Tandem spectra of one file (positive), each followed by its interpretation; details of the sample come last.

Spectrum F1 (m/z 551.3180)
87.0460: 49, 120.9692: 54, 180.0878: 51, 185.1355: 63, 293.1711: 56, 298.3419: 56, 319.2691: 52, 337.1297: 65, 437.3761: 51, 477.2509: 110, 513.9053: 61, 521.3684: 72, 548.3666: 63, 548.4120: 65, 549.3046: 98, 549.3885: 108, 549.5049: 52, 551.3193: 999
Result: Best ion formula, uncertain: C28H48NaO9+. This ion alone may not settle the call. RT 7.5 min.

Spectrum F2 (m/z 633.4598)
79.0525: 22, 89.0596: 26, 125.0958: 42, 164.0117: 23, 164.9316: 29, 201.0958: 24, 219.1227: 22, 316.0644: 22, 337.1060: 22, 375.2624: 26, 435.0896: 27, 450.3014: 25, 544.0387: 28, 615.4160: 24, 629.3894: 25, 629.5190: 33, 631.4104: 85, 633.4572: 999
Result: Fragments with one fitting formula: 125.0958 C8H13O+, 89.0596 C4H9O2+. RT 7.2 min.

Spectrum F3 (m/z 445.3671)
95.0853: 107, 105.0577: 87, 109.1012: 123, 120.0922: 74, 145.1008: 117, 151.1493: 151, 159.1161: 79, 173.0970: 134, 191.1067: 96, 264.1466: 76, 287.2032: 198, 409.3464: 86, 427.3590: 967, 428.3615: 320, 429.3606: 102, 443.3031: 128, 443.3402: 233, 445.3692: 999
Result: Best ion formula, uncertain: C29H49O3+. RT 7.5 min.

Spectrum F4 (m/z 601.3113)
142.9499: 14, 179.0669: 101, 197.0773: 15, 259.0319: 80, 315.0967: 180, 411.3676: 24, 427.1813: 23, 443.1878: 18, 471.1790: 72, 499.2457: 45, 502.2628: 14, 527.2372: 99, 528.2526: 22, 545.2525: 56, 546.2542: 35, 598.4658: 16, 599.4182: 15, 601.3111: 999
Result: Likely formula C28H51O10P ([M+Na]+, ion C28H51NaO10P+). This ion alone may not settle the call. RT 7.3 min.
Assigned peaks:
- 601.3111 precursor
- 527.2372 C24H41NaO9P+
- 499.2457 C25H40O8P+
- 315.0967 C12H21NaO6P+
- 179.0669 C8H12NaO3+
- 142.9499 C2HNaO4P+

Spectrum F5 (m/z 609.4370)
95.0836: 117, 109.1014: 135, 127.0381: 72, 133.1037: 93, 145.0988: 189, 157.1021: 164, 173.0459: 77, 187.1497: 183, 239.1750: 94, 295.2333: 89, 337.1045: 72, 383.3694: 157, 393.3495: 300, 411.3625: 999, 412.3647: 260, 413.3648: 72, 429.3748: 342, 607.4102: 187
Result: The ion is C35H61O8+. RT 7.4 min.

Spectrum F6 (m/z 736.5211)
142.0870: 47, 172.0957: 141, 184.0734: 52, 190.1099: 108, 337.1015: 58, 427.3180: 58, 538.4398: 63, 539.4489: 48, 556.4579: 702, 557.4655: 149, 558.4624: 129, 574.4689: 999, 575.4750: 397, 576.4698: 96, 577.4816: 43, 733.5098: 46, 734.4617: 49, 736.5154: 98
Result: Best ion formula, uncertain: C36H75NNaO12+. This ion alone may not settle the call. RT 7.4 min.
Assigned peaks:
- 736.5154 precursor
- 574.4689 C32H64NO7+
- 142.0870 C7H12NO2+

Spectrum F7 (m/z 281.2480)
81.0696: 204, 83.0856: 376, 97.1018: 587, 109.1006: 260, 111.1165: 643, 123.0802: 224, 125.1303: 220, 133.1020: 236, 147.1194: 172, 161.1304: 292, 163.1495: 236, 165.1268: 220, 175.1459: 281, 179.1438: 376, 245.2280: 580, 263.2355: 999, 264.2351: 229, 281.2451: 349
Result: The ion is C18H33O2+. This scan alone may not settle the call. RT 7.2 min.

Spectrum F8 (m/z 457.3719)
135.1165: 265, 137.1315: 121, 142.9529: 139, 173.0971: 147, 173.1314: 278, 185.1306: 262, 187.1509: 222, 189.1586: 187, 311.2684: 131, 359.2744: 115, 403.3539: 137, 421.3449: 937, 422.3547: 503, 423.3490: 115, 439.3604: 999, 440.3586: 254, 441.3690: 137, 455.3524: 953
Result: Precursor loses H2O to 439.3604. Fragments with one fitting formula: 135.1165 C10H15+. RT 7.2 min.

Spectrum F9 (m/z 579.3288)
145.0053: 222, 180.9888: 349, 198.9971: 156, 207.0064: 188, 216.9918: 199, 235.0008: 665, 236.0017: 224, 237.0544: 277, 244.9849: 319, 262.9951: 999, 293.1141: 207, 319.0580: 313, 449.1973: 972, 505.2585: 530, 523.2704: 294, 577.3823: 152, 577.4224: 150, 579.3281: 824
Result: Best ion formula, uncertain: C28H52O10P+. RT 7.4 min.

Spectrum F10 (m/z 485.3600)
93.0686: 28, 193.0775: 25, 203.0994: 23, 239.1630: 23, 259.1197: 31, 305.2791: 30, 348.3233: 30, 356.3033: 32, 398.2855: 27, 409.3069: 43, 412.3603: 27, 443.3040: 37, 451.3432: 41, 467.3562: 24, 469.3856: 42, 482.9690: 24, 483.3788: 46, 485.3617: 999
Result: Best ion formula, uncertain: C29H50NaO4+. This ion alone may not settle the call. RT 7.4 min.

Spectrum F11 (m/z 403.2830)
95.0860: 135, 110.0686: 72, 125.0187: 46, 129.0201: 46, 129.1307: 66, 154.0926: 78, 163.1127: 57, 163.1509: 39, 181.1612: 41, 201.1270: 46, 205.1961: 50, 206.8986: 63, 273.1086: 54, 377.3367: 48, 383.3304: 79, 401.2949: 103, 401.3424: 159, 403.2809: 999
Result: Best ion formula, uncertain: C23H40NaO4+. This scan alone may not settle the call. RT 7.3 min.

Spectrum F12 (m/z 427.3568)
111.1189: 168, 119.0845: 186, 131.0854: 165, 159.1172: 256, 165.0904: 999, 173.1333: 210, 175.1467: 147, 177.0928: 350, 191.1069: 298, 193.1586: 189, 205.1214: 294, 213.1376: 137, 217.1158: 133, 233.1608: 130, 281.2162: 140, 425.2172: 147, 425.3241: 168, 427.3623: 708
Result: Likely formula C29H46O2 ([M+H]+, ion C29H47O2+). RT 7.4 min.
Chance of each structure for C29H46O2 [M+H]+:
- CC(C)=CCCC(C)=CCCC(C)CCCC1(C)CCc2c(C)c(O)c(C)c(C)c2O1 (0.13)
- Cc1c(C)c2c(c(C)c1O)CCC(C)(CCCC(C)CC=CC(C)C=CCC(C)C)O2 (0.04)
- CC(C)=CCCC(C)CCCC(C)=CCCC1(C)CCc2c(C)c(O)c(C)c(C)c2O1 (in silico) (0.04)
- other (0.79)
Assigned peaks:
- 205.1214 C13H17O2+
- 193.1586 C13H21O+
- 191.1069 C12H15O2+
- 173.1333 C13H17+
- 165.0904 C10H13O2+
- 159.1172 C12H15+
- 131.0854 C10H11+

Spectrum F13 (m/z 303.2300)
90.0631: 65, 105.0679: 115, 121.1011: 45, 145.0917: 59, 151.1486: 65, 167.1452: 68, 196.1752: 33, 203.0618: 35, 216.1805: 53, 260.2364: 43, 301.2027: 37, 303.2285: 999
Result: Best ion formula, uncertain: C18H32NaO2+. This scan alone may not settle the call. RT 7.2 min.

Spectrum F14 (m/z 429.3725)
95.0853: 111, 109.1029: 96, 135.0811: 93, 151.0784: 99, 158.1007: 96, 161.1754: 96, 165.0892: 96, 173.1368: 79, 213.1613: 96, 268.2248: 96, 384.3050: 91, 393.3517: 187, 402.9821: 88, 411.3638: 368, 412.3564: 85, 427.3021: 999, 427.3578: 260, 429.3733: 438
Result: Best ion formula, uncertain: C29H49O2+. RT 7.4 min.

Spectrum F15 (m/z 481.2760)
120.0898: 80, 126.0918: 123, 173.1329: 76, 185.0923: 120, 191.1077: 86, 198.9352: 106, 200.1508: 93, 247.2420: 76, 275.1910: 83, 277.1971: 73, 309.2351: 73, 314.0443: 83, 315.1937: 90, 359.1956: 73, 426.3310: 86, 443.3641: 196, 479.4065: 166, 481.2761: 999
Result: Best ion formula, uncertain: C24H42NaO8+. This ion alone may not settle the call. RT 7.3 min.

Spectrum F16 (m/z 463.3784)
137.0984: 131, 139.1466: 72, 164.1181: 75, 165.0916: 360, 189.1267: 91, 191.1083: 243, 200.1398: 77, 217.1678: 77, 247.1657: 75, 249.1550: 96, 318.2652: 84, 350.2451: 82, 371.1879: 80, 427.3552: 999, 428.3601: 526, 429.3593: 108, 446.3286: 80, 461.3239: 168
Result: Best ion formula, uncertain: C29H51O4+. RT 7.4 min.

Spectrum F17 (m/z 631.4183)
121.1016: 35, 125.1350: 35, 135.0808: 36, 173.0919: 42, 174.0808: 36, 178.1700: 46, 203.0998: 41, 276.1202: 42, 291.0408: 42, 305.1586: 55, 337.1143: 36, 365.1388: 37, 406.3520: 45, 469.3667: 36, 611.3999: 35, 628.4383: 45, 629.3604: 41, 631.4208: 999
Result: Best ion formula, uncertain: C35H60NaO8+. RT 7.3 min.

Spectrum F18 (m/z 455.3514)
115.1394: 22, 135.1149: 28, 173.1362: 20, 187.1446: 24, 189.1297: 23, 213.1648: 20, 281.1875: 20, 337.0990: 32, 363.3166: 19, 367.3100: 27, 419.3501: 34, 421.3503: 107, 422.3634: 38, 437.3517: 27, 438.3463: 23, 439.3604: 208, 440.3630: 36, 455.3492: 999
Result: Best ion formula, uncertain: C30H47O3+. RT 7.2 min.

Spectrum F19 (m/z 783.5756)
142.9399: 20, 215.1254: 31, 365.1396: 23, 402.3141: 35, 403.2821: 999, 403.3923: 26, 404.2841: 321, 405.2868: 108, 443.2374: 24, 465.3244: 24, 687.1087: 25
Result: Best ion formula, uncertain: C48H79O8+. This scan alone may not settle the call. RT 7.3 min.

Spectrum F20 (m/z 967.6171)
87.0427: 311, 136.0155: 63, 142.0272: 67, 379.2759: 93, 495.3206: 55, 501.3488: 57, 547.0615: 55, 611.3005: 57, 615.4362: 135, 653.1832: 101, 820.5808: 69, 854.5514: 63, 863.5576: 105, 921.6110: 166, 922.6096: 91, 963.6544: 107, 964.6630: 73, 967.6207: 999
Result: Precursor loses CH2O2 to 921.6110. RT 7.3 min.

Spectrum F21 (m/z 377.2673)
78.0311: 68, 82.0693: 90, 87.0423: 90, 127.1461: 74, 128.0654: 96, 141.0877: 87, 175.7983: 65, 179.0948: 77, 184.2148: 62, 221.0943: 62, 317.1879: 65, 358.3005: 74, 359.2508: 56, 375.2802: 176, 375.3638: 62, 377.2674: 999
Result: Best ion formula, uncertain: C21H38NaO4+. This scan alone may not settle the call. RT 7.4 min.

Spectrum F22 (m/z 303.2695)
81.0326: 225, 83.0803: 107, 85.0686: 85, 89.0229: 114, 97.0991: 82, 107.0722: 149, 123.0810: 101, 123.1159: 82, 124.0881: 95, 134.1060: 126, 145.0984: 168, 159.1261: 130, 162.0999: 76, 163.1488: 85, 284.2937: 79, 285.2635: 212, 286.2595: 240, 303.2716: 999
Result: Fragments with one fitting formula: 123.0810 C8H11O+, 89.0229 C3H5O3+. RT 7.3 min.

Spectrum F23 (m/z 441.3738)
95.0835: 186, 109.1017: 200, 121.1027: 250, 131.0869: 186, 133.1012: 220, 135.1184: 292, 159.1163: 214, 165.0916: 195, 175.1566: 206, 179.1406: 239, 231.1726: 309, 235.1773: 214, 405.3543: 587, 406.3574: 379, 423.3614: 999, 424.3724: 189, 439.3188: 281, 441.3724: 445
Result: The ion is C30H49O2+. This scan alone may not settle the call. RT 7.5 min.

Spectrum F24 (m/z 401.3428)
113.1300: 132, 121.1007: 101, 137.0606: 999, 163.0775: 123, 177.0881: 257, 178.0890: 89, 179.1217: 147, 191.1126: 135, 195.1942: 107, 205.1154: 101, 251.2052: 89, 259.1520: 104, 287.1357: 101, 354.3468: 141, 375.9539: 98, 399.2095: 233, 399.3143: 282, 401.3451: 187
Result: Best ion formula, uncertain: C27H45O2+. This scan alone may not settle the call. Much of the strong signal is not assigned to this ion. RT 7.5 min.

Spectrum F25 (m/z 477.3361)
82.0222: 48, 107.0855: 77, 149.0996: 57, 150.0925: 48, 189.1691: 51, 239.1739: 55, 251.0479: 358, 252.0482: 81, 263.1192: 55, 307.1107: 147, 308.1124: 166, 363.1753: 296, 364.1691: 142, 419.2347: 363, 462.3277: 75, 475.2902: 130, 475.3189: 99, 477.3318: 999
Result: Best ion formula, uncertain: C30H46NaO3+. This ion alone may not settle the call. RT 7.2 min.

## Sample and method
Sample origin: Homo sapiens
MS platform: maXis
Run details: material: feces
Dataset: Danone fermentation study
